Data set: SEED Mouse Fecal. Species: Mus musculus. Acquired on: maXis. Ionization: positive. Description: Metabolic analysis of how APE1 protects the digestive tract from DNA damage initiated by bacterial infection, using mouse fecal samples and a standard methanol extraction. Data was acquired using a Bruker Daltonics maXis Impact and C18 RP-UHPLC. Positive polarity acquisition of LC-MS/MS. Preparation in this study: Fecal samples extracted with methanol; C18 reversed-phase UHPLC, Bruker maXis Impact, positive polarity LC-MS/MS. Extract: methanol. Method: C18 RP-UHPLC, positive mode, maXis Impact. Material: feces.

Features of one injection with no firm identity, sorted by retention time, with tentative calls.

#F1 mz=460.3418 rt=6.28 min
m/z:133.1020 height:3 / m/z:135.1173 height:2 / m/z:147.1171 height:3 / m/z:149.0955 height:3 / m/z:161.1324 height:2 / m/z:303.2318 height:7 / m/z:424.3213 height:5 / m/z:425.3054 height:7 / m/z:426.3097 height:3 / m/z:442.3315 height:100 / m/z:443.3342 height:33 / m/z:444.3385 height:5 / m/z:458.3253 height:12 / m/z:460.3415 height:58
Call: Likely formula C28H45NO4 ([M+H]+, ion C28H46NO4+). Estimated probability 0.80.
Annotated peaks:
  303.2318 C20H31O2+
  424.3213 C28H42NO2+ loss of 2 H2O
  425.3054 C28H41O3+ loss of H2O + NH3
  442.3315 C28H44NO3+ loss of H2O
  460.3415 precursor

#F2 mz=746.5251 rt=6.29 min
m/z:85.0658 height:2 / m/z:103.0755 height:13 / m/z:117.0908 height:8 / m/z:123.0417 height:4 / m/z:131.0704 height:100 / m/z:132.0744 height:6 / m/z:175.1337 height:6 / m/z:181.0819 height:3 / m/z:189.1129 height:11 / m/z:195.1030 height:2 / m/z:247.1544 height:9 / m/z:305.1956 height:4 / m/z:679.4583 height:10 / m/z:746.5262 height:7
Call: Likely formula C36H72O14 ([M+NH4]+, ion C36H76NO14+). Estimated probability 0.71.
Annotated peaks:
  103.0755 C5H11O2+
  117.0908 C6H13O2+
  131.0704 C6H11O3+
  175.1337 C9H19O3+
  189.1129 C9H17O4+
  247.1544 C12H23O5+
  746.5262 precursor
Possible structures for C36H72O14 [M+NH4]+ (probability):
  CC(O)COC(C)COC(C)COC(C)COC(C)COC(C)COC(C)COC(C)COC(C)COC(C)COC(C)COC(C)C(=O)O (in silico): 10%
  CC(O)COC(C)COC(C)COC(C)COC(C)COC(C)COC(C)COC(C)COC(C)COC(C)COC(C)COCCC(=O)O: 5%
  something else: 85%

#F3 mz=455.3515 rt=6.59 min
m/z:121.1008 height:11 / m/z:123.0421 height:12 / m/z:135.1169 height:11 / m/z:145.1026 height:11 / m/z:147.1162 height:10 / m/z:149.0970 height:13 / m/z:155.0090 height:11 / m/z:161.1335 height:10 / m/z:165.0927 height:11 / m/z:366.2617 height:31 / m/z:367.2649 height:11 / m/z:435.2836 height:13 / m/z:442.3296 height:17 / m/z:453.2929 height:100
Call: Composition C30H47O3+; not identified further. Much of the strong signal is not assigned to this ion.

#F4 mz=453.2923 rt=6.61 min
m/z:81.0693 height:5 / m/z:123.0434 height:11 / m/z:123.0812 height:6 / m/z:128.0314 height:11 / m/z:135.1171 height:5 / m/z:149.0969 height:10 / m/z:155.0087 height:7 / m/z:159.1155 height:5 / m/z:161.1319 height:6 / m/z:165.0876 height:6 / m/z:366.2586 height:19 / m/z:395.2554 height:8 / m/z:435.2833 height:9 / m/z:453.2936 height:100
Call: Composition C22H42N2NaO6+; not identified further. Class: Carboxylic acids and derivatives. This ion alone may not settle the call. Estimated probability 0.93.
Annotated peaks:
  81.0693 C6H9+
  123.0434 C7H7O2+
  123.0812 C8H11O+
  128.0314 C3H7NNaO3+
  135.1171 C10H15+
  149.0969 C10H13O+
  155.0087 C5H3N2O4+
  161.1319 C12H17+
  165.0876 C5H13N2O4+
  435.2833 C22H40N2NaO5+ loss of H2O
  453.2936 precursor

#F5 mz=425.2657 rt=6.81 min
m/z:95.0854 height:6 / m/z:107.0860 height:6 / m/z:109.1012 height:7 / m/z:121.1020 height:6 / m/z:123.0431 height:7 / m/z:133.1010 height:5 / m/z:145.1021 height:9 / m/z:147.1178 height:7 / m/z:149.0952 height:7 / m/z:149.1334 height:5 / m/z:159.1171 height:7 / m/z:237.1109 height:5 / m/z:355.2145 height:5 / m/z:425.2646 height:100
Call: Small ions: 159.1171 C12H15+, 149.1334 C11H17+, 147.1178 C11H15+, 145.1021 C11H13+, 121.1020 C9H13+, 109.1012 C8H13+, 107.0860 C8H11+, 95.0854 C7H11+. No confident formula. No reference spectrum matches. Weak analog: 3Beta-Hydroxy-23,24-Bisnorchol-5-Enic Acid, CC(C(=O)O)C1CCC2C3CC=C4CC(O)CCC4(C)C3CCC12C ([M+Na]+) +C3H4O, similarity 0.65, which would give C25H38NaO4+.

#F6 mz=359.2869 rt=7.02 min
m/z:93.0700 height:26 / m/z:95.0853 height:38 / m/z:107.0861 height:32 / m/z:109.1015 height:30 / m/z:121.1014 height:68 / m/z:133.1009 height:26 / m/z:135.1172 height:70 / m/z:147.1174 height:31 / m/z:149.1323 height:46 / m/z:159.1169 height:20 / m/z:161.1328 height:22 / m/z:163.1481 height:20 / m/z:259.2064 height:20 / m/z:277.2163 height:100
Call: Small ions: 159.1169 C12H15+, 147.1174 C11H15+, 135.1172 C10H15+, 121.1014 C9H13+, 109.1015 C8H13+, 107.0861 C8H11+, 93.0700 C7H9+. No confident formula. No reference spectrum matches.

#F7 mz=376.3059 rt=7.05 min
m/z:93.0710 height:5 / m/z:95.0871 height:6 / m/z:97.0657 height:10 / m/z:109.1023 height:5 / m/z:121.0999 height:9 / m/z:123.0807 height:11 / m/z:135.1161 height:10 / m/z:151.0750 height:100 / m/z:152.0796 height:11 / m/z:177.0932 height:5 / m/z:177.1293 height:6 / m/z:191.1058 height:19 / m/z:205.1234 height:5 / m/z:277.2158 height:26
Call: Formula candidates: C20H42NO5+ (67% of fragment height). The first would be C20H38O5 as [M+NH4]+. Under C20H42NO5+: assigned ions: 277.2158 C18H29O2+, 205.1234 C13H17O2+, 177.1293 C12H17O+, 151.0750 C9H11O2+, 123.0807 C8H11O+, 109.1023 C8H13+, 97.0657 C6H9O+, 95.0871 C7H11+, 93.0710 C7H9+. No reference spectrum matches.

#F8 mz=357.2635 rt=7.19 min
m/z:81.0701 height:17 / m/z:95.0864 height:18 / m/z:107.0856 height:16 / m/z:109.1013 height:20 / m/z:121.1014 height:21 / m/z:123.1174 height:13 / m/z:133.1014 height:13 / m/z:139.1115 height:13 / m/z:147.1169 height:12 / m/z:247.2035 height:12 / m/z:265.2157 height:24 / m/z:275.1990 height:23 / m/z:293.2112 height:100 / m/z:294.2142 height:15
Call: Likely formula C20H36O5 ([M+H]+, ion C20H37O5+). Estimated probability 0.87.
Annotated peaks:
  81.0701 C6H9+
  95.0864 C7H11+
  107.0856 C8H11+
  109.1013 C8H13+
  121.1014 C9H13+
  123.1174 C9H15+
  133.1014 C10H13+
  139.1115 C9H15O+
  147.1169 C11H15+
  265.2157 C17H29O2+ loss of C3H8O3
  293.2112 C18H29O3+ loss of C2H8O2
Possible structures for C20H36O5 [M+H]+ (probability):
  dimethyl 9-oxooctadecanedioate, COC(=O)CCCCCCCCC(=O)CCCCCCCC(=O)OC: 9%
  CCOC(=O)CCCCCCCC(=O)CCCCCCCCC(=O)O (in silico): 6%
  something else: 85%
